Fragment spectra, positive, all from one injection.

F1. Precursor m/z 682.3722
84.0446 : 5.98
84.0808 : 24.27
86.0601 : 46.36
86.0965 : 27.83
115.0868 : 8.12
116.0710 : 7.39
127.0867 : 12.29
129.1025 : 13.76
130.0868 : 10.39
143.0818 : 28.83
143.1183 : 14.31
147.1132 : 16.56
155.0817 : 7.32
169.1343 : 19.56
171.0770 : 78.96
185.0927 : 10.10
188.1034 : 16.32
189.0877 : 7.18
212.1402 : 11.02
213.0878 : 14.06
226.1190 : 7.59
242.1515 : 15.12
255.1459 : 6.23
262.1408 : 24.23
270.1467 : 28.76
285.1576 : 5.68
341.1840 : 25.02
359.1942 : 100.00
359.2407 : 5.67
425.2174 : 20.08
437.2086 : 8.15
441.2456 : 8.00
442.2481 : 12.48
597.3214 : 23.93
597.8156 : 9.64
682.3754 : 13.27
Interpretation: By mass alone: 171.0770 C7H11N2O3+, 155.0817 C7H11N2O2+, 147.1132 C6H15N2O2+, 143.1183 C7H15N2O+, 143.0818 C6H11N2O2+, 129.1025 C6H13N2O+, 127.0867 C6H11N2O+, 116.0710 C5H10NO2+, 115.0868 C5H11N2O+, 86.0965 C5H12N+, 86.0601 C4H8NO+, 84.0808 C5H10N+, 84.0446 C4H6NO+. Possible markers: 86.0965 (leucine or isoleucine immonium), 84.0808 (lysine or pipecolate immonium). tR 3.5 min.

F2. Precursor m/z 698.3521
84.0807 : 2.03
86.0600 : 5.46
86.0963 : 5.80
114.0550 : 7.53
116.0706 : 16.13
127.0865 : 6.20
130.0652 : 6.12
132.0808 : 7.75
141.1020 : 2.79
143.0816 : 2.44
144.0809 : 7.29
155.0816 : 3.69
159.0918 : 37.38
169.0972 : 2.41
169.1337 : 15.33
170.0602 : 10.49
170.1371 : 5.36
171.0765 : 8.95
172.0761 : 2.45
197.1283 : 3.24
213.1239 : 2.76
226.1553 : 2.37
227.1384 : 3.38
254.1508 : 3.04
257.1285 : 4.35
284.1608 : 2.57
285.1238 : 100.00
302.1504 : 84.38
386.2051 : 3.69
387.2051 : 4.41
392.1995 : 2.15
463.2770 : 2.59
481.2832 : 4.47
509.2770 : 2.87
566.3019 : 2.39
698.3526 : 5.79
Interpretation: By mass alone: 171.0765 C7H11N2O3+, 169.1337 C9H17N2O+, 159.0918 C10H11N2+, 144.0809 C10H10N+, 132.0808 C9H10N+, 130.0652 C9H8N+, 127.0865 C6H11N2O+, 116.0706 C5H10NO2+, 114.0550 C5H8NO2+, 86.0963 C5H12N+, 86.0600 C4H8NO+. Possible markers: 159.0918 (tryptophan immonium). tR 3.6 min.

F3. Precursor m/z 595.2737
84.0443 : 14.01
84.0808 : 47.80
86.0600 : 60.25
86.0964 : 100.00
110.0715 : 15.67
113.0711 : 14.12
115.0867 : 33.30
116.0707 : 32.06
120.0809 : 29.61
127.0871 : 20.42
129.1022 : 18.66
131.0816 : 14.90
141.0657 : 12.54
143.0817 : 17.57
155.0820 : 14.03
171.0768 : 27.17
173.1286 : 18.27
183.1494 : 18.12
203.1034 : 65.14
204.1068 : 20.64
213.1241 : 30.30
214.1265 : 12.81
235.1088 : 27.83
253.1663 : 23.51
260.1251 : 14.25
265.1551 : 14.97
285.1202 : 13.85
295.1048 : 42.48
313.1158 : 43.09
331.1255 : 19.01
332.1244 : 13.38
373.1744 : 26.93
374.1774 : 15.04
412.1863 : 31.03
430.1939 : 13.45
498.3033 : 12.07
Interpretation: By mass alone: 173.1286 C8H17N2O2+, 171.0768 C7H11N2O3+, 155.0820 C7H11N2O2+, 143.0817 C6H11N2O2+, 141.0657 C6H9N2O2+, 131.0816 C5H11N2O2+, 129.1022 C6H13N2O+, 127.0871 C6H11N2O+, 120.0809 C8H10N+, 116.0707 C5H10NO2+, 115.0867 C5H11N2O+, 113.0711 C5H9N2O+, 110.0715 C5H8N3+, 86.0964 C5H12N+, 86.0600 C4H8NO+, 84.0808 C5H10N+, 84.0443 C4H6NO+. Possible markers: 120.0809 (phenylalanine immonium), 110.0715 (histidine immonium), 86.0964 (leucine or isoleucine immonium). tR 3.8 min.

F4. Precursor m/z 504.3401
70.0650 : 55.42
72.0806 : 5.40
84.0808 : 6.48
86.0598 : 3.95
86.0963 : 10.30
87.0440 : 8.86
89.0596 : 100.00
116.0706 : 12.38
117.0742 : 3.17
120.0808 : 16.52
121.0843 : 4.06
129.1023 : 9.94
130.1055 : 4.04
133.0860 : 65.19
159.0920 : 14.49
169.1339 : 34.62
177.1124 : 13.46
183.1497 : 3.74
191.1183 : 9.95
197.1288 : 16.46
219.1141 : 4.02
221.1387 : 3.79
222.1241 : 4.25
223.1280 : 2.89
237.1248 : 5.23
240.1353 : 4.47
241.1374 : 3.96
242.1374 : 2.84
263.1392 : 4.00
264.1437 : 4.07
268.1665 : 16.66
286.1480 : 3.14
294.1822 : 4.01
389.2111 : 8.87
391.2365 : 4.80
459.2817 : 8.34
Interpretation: Ion formula probably C22H50NO11+. Class: Organooxygen compounds. This scan alone may not settle the call. (p = 0.89). tR 3.8 min.
Peaks: 87.0440 C4H7O2+; 89.0596 C4H9O2+; 264.1437 C11H22NO6+; 268.1665 C15H24O4+•

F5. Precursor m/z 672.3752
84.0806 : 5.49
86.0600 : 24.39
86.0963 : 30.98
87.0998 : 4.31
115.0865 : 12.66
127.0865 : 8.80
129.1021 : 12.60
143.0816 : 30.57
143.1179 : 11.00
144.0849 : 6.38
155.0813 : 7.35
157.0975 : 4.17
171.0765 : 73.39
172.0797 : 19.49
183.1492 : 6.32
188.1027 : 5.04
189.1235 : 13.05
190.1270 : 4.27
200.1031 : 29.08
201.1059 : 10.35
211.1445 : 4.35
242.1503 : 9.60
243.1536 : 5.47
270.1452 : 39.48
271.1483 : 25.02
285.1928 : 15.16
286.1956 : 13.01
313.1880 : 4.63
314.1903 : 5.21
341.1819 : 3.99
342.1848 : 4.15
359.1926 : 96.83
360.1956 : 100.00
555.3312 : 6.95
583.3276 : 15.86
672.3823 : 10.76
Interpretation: By mass alone: 171.0765 C7H11N2O3+, 155.0813 C7H11N2O2+, 143.1179 C7H15N2O+, 143.0816 C6H11N2O2+, 129.1021 C6H13N2O+, 127.0865 C6H11N2O+, 115.0865 C5H11N2O+, 86.0963 C5H12N+, 86.0600 C4H8NO+, 84.0806 C5H10N+. Possible markers: 86.0963 (leucine or isoleucine immonium). tR 3.4 min.

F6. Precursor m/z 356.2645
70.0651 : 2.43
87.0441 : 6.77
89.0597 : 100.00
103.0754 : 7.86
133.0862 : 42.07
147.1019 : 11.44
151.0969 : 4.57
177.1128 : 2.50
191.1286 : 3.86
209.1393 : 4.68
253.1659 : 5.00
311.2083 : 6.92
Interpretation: Ion formula probably C16H38NO7+. Class: Organooxygen compounds. (p = 0.70). tR 3.7 min.
Peaks: 87.0441 C4H7O2+; 89.0597 C4H9O2+; 103.0754 C5H11O2+; 147.1019 C7H15O3+; 151.0969 C6H15O4+; 209.1393 C9H21O5+

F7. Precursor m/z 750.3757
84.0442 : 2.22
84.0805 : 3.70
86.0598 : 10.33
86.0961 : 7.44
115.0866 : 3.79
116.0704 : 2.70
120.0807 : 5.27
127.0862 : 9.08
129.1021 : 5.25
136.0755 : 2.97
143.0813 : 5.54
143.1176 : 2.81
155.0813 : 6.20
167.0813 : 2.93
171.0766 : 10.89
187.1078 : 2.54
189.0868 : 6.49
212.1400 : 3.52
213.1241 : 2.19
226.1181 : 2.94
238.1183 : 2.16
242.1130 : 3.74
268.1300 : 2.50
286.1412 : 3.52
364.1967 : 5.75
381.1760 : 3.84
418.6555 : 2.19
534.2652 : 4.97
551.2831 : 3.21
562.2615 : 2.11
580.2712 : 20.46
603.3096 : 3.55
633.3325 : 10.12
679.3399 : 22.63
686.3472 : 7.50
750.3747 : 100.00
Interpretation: Ion C31H53N9NaO11+, likely [M+Na]+ of C31H53N9O11; structure open. This ion alone may not settle the call. (p = 0.72). tR 3.5 min.
Peaks: 84.0442 C4H6NO+; 84.0805 C5H10N+; 86.0598 C4H8NO+; 86.0961 C5H12N+; 115.0866 C5H11N2O+; 116.0704 C5H10NO2+; 120.0807 C8H10N+; 127.0862 C6H11N2O+; 129.1021 C6H13N2O+; 136.0755 C8H10NO+; 143.0813 C6H11N2O2+; 143.1176 C7H15N2O+; 155.0813 C7H11N2O2+; 167.0813 C8H11N2O2+; 171.0766 C7H11N2O3+; 187.1078 C8H15N2O3+; 226.1181 C10H16N3O3+; 238.1183 C11H16N3O3+; 633.3325 C27H46N8NaO8+; 750.3747 precursor

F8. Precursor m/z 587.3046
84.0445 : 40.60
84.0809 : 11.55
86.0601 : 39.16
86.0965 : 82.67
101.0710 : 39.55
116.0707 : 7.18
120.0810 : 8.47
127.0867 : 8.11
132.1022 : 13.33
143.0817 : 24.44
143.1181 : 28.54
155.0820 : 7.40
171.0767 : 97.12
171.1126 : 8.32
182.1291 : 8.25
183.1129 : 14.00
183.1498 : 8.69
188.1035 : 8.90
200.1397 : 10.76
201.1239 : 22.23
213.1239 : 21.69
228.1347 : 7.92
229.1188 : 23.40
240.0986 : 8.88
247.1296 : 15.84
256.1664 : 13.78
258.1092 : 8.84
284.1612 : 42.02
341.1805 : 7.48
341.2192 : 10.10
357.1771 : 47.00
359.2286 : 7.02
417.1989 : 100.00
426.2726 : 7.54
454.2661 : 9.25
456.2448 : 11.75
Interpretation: Ion C25H43N6O10+, likely [M+H]+ of C25H42N6O10; structure open. (p = 0.87). tR 3.6 min.
Peaks: 84.0445 C4H6NO+; 84.0809 C5H10N+; 86.0601 C4H8NO+; 86.0965 C5H12N+; 101.0710 C4H9N2O+; 116.0707 C5H10NO2+; 120.0810 C8H10N+; 127.0867 C6H11N2O+; 132.1022 C6H14NO2+; 143.0817 C6H11N2O2+; 143.1181 C7H15N2O+; 155.0820 C7H11N2O2+; 171.0767 C7H11N2O3+; 171.1126 C8H15N2O2+; 182.1291 C9H16N3O+; 183.1129 C9H15N2O2+; 183.1498 C10H19N2O+; 188.1035 C7H14N3O3+; 200.1397 C9H18N3O2+; 201.1239 C9H17N2O3+; 213.1239 C10H17N2O3+; 228.1347 C10H18N3O3+; 240.0986 C10H14N3O4+; 256.1664 C12H22N3O3+; 258.1092 C10H16N3O5+; 284.1612 C13H22N3O4+; 341.1805 C14H29O9+; 341.2192 C16H29N4O4+; 357.1771 C15H25N4O6+; 359.2286 C16H31N4O5+; 417.1989 C17H29N4O8+; 456.2448 C20H34N5O7+
Candidates for C25H42N6O10 [M+H]+, with the chance of each: CCC(C)C(NC(=O)CNC(=O)C1CC(O)CN1C(=O)C(NC(=O)CN)C(C)CC)C(=O)NC(CC(=O)O)C(=O)O (in silico) (10%); other (90%)

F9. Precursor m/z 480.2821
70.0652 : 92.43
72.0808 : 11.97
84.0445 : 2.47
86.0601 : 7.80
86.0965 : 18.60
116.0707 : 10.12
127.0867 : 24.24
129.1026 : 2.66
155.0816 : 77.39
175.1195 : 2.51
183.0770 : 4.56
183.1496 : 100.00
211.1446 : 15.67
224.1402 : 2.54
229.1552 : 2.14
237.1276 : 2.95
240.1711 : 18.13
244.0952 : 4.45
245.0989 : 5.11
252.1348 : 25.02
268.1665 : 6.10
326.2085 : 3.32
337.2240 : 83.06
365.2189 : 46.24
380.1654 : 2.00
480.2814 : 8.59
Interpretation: Tentatively CCC(C)C(NC(=O)C1CCCN1C(=O)CNC(=O)C1CCCN1)C(=O)N1CCCC1C(=O)O or a related isomer (C23H37N5O6, [M+H]+). Class: Polypeptides. (p = 0.57). tR 3.6 min.
Peaks: 70.0652 C4H8N+; 72.0808 C4H10N+; 86.0601 C4H8NO+; 86.0965 C5H12N+; 116.0707 C5H10NO2+; 127.0867 C6H11N2O+; 155.0816 C7H11N2O2+; 183.0770 C8H11N2O3+; 183.1496 C10H19N2O+; 211.1446 C11H19N2O2+; 240.1711 C12H22N3O2+; 252.1348 C12H18N3O3+; 268.1665 C13H22N3O3+; 337.2240 C17H29N4O3+; 365.2189 C18H29N4O4+; 480.2814 precursor
Candidates for C23H37N5O6 [M+H]+, with the chance of each: CCC(C)C(NC(=O)C1CCCN1C(=O)CNC(=O)C1CCCN1)C(=O)N1CCCC1C(=O)O (57%); CC(C)CC(NC(=O)C1CCCN1C(=O)CNC(=O)C1CCCN1)C(=O)N1CCCC1C(=O)O (in silico) (3%); other (40%)

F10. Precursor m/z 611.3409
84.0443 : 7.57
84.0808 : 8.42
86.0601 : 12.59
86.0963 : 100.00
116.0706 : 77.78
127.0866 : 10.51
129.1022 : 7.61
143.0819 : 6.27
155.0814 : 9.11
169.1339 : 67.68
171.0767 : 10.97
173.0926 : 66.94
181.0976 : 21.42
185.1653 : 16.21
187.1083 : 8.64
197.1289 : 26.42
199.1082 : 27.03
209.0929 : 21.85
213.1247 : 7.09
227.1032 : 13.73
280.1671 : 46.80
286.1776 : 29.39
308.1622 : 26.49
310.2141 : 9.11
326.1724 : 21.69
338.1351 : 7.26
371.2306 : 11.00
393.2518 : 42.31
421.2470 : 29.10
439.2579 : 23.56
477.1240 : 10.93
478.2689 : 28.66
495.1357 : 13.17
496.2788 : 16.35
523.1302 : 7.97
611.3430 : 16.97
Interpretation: Ion formula probably C28H47N6O9+. (p = 0.57). tR 3.7 min.
Peaks: 84.0443 C4H6NO+; 84.0808 C5H10N+; 86.0601 C4H8NO+; 86.0963 C5H12N+; 116.0706 C5H10NO2+; 127.0866 C6H11N2O+; 129.1022 C6H13N2O+; 143.0819 C6H11N2O2+; 155.0814 C7H11N2O2+; 169.1339 C9H17N2O+; 171.0767 C7H11N2O3+; 173.0926 C7H13N2O3+; 181.0976 C9H13N2O2+; 185.1653 C10H21N2O+; 187.1083 C8H15N2O3+; 197.1289 C10H17N2O2+; 199.1082 C9H15N2O3+; 209.0929 C10H13N2O3+; 280.1671 C16H24O4+•; 326.1724 C17H26O6+•; 338.1351 C15H20N3O6+; 393.2518 C22H35NO5+•; 421.2470 C23H35NO6+•; 439.2579 C26H35N2O4+; 611.3430 precursor
Candidates for C28H46N6O9 [M+H]+, with the chance of each: CCC(C)C(NC(=O)C(NC(=O)C1CCCN1C(=O)C(N)CCC(=O)O)C(C)C)C(=O)NCC(=O)N1CCCC1C(=O)O (in silico) (11%); other (89%)

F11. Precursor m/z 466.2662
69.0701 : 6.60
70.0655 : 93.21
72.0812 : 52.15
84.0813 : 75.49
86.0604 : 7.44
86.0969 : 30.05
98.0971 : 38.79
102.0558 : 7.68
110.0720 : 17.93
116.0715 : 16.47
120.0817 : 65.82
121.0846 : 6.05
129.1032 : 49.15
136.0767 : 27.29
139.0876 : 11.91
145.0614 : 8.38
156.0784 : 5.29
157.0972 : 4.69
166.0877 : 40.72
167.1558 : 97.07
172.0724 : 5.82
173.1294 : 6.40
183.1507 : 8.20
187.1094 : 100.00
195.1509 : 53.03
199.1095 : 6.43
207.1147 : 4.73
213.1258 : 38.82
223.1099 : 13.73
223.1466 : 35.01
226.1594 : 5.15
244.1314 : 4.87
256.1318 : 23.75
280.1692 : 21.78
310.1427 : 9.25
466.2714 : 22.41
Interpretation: By mass alone: 86.0969 C5H12N+, 86.0604 C4H8NO+, 84.0813 C5H10N+, 72.0812 C4H10N+, 70.0655 C4H8N+, 69.0701 C5H9+. Possible markers: 86.0969 (leucine or isoleucine immonium), 84.0813 (lysine or pipecolate immonium), 70.0655 (proline immonium). tR 3.4 min.

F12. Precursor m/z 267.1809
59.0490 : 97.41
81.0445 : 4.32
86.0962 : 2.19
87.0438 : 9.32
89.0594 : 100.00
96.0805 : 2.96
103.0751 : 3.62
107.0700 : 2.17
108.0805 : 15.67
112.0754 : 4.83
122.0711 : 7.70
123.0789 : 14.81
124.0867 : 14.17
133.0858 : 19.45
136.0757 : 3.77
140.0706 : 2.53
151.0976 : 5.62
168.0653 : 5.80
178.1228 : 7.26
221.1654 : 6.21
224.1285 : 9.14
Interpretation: Ion C12H27O6+, likely [M+H]+ of C12H26O6; structure open. This scan alone may not settle the call. (p = 0.90). tR 3.4 min.
Peaks: 59.0490 C3H7O+; 87.0438 C4H7O2+; 89.0594 C4H9O2+

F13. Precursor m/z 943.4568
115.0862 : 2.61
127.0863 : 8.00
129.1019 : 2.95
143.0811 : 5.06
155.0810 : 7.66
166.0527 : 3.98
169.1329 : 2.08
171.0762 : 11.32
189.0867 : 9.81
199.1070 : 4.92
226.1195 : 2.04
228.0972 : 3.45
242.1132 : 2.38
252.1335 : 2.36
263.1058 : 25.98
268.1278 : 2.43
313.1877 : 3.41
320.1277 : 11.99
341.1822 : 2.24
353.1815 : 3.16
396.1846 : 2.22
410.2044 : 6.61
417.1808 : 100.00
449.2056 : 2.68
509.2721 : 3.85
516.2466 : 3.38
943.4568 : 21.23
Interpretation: By mass alone: 171.0762 C7H11N2O3+, 143.0811 C6H11N2O2+, 127.0863 C6H11N2O+. tR 3.7 min.

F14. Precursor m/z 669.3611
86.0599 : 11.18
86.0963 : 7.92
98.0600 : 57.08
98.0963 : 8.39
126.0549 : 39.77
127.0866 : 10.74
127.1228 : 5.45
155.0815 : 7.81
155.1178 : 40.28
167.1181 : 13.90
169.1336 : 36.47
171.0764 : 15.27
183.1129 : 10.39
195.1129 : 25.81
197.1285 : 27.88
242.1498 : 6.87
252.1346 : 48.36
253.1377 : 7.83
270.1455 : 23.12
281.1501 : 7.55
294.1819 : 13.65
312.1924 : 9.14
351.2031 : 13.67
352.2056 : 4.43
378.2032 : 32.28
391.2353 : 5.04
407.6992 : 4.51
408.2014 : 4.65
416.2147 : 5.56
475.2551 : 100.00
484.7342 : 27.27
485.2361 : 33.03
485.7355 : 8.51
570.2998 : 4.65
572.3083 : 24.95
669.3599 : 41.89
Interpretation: By mass alone: 171.0764 C7H11N2O3+, 169.1336 C9H17N2O+, 167.1181 C9H15N2O+, 155.1178 C8H15N2O+, 155.0815 C7H11N2O2+, 127.1228 C7H15N2+, 127.0866 C6H11N2O+, 126.0549 C6H8NO2+, 98.0963 C6H12N+, 98.0600 C5H8NO+, 86.0963 C5H12N+, 86.0599 C4H8NO+. tR 3.4 min.

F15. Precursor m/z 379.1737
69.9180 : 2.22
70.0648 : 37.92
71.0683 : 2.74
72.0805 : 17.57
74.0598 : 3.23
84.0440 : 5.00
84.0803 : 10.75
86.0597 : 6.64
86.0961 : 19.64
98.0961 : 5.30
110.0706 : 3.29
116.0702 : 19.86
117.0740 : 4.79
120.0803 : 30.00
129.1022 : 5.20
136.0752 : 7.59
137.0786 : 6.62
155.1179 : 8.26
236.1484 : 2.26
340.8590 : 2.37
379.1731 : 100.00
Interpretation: By mass alone: 155.1179 C8H15N2O+, 136.0752 C8H10NO+, 129.1022 C6H13N2O+, 120.0803 C8H10N+, 116.0702 C5H10NO2+, 98.0961 C6H12N+, 86.0961 C5H12N+, 86.0597 C4H8NO+, 84.0803 C5H10N+, 84.0440 C4H6NO+, 74.0598 C3H8NO+, 72.0805 C4H10N+, 70.0648 C4H8N+. Possible markers: 136.0752 (tyrosine immonium), 120.0803 (phenylalanine immonium), 86.0961 (leucine or isoleucine immonium). tR 3.5 min.

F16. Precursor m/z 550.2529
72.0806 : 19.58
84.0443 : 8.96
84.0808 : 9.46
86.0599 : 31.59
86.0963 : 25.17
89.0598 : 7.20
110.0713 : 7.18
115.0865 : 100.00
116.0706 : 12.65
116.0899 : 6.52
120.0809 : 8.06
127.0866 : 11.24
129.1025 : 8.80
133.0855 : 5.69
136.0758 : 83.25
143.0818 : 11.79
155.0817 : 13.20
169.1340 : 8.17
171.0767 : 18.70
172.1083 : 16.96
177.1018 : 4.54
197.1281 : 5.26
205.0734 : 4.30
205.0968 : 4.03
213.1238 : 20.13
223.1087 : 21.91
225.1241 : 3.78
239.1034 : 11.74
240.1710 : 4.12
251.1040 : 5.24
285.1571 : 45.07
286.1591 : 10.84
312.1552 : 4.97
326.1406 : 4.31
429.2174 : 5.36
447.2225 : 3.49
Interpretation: Ion C25H36N5O9+, likely [M+H]+ of C25H35N5O9; structure open. (p = 0.76). tR 3.8 min.
Peaks: 72.0806 C4H10N+; 84.0443 C4H6NO+; 84.0808 C5H10N+; 86.0599 C4H8NO+; 86.0963 C5H12N+; 89.0598 C4H9O2+; 110.0713 C5H8N3+; 115.0865 C5H11N2O+; 116.0706 C5H10NO2+; 120.0809 C8H10N+; 127.0866 C6H11N2O+; 129.1025 C6H13N2O+; 136.0758 C8H10NO+; 143.0818 C6H11N2O2+; 155.0817 C7H11N2O2+; 169.1340 C9H17N2O+; 171.0767 C7H11N2O3+; 172.1083 C7H14N3O2+; 197.1281 C10H17N2O2+; 205.0968 C11H13N2O2+; 213.1238 C10H17N2O3+; 223.1087 C11H15N2O3+; 239.1034 C11H15N2O4+; 240.1710 C12H22N3O2+; 285.1571 C14H23NO5+•; 312.1552 C14H22N3O5+

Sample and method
Sample origin: Burkholderia
Mass spectrometer: Orbitrap ID-X
Study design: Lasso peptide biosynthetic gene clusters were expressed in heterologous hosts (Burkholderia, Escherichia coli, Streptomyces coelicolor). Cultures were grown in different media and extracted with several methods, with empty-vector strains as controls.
Medium: M9
Extract: XAD resin
Method: Orbitrap ID-X LC-MS/MS
Dataset: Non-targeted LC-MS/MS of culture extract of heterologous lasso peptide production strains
